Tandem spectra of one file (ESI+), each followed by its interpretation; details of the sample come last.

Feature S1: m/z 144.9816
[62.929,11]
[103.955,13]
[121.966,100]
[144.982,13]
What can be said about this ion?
Likely inorganic or metal-containing ion. RT = 702 s

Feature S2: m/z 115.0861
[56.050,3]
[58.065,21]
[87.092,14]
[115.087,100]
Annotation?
Tentatively 1,3-Dimethyl-2-imidazolidinone, CN1CCN(C)C1=O (C5H10N2O, [M+H]+). RT = 709 s.
Chance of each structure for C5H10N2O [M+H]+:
  1,3-Dimethyl-2-imidazolidinone, CN1CCN(C)C1=O: 0.68
  1-methylpiperazin-2-one, CN1CCNCC1=O: 0.07
  other: 0.25
Annotated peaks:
  56.050 C3H6N+ loss of C2H5NO
  58.065 C3H8N+ loss of C2H3NO
  87.092 C4H11N2+ loss of CO
  115.087 precursor

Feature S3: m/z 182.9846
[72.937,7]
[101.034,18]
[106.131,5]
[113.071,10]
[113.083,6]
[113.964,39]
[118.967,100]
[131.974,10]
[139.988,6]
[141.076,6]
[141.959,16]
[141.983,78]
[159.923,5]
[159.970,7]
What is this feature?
Likely inorganic or metal-containing ion. RT = 701 s

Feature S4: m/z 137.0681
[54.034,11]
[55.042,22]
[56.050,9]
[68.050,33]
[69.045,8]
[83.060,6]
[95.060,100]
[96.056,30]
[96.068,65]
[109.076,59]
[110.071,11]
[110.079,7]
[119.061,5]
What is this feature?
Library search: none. No confident formula. Fragments with one fitting formula: 96.056 C4H6N3+, 95.060 C5H7N2+, 83.060 C4H7N2+, 69.045 C3H5N2+, 68.050 C4H6N+, 56.050 C3H6N+, 54.034 C3H4N+. RT = 704 s

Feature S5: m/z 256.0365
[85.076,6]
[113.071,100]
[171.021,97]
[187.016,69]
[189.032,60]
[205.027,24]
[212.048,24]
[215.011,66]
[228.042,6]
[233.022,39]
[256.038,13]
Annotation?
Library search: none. No confident formula. Mass differences fit CO2 to 212.048. RT = 713 s

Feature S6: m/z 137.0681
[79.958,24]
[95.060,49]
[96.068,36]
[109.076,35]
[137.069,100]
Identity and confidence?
Tentatively 1,3-Dimethyl-2-imidazolidinone, CN1CCN(C)C1=O (C5H10N2O, [M+Na]+). Another ion of the same compound would help confirm this. RT = 710 s.
Annotated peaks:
  95.060 C5H7N2+ loss of H3NaO
  137.069 precursor

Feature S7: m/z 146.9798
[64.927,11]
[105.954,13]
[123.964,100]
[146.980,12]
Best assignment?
Likely magnesium adduct ion: MgC2H4N2O2Cl+. RT = 707 s

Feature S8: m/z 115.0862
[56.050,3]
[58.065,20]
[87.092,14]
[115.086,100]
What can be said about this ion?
Tentatively 1,3-Dimethyl-2-imidazolidinone, CN1CCN(C)C1=O (C5H10N2O, [M+H]+). RT = 704 s.
Chance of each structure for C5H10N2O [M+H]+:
  1,3-Dimethyl-2-imidazolidinone, CN1CCN(C)C1=O: 0.68
  1-methylpiperazin-2-one, CN1CCNCC1=O: 0.07
  other: 0.25
Annotated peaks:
  56.050 C3H6N+ loss of C2H5NO
  58.065 C3H8N+ loss of C2H3NO
  87.092 C4H11N2+ loss of CO
  115.086 precursor

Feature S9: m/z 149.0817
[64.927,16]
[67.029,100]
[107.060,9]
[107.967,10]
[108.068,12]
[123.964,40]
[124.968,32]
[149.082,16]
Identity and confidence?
The ion is C7H9N4+. This scan alone may not settle the call. RT = 708 s.
Chance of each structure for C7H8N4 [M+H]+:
  (2,6-dimethylpyrimidin-4-yl)cyanamide, Cc1cc(NC#N)nc(C)n1: 0.40
  (4,6-Dimethylpyrimidin-2-yl)cyanamide, Cc1cc(C)nc(NC#N)n1: 0.11
  5,7-dimethyl-[1,2,4]triazolo[1,5-a]pyrimidine, Cc1cc(C)n2ncnc2n1: 0.08
  other: 0.41
Annotated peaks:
  67.029 C3H3N2+ loss of C4H6N2
  107.060 C6H7N2+ loss of CH2N2
  108.068 C6H8N2+•
  149.082 precursor

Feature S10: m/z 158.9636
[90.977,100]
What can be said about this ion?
Likely inorganic or metal-containing ion. RT = 707 s

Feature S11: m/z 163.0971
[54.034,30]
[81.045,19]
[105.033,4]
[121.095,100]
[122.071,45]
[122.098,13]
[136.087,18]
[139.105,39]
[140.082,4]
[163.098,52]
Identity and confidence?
The ion is C8H11N4+. RT = 711 s

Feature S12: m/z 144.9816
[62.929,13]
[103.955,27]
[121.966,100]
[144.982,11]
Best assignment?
Likely inorganic or metal-containing ion. RT = 709 s

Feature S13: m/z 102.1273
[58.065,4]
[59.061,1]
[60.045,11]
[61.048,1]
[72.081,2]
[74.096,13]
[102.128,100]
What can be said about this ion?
Likely Triethylamine, CCN(CC)CC (C6H15N, [M+H]+). Likely class: Organonitrogen compounds. RT = 710 s.
Chance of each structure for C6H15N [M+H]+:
  Triethylamine, CCN(CC)CC: 0.82
  other: 0.18
Annotated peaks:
  58.065 C3H8N+ loss of C3H8
  72.081 C4H10N+ loss of C2H6
  74.096 C4H12N+ loss of C2H4
  102.128 precursor

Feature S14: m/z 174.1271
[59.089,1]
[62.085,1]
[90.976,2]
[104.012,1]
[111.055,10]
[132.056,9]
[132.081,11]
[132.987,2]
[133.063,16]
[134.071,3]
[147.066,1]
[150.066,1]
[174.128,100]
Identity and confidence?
Ion formula probably C12H16N+. RT = 705 s

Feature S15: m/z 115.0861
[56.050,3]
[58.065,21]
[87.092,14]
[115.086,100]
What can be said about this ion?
C5H11N2O+; most likely C5H10N2O as [M+H]+. No structure assigned. RT = 714 s.
Chance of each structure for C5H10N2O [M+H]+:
  1,3-Dimethyl-2-imidazolidinone, CN1CCN(C)C1=O: 0.34
  1-methylpiperazin-2-one, CN1CCNCC1=O: 0.07
  other: 0.59
Annotated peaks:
  56.050 C3H6N+ loss of C2H5NO
  58.065 C3H8N+ loss of C2H3NO
  87.092 C4H11N2+ loss of CO
  115.086 precursor

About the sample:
Study organism: Mammalia
Instrument: Q Exactive
Sample metadata: method: LC-MS/MS, Q Exactive, DDA
Dataset: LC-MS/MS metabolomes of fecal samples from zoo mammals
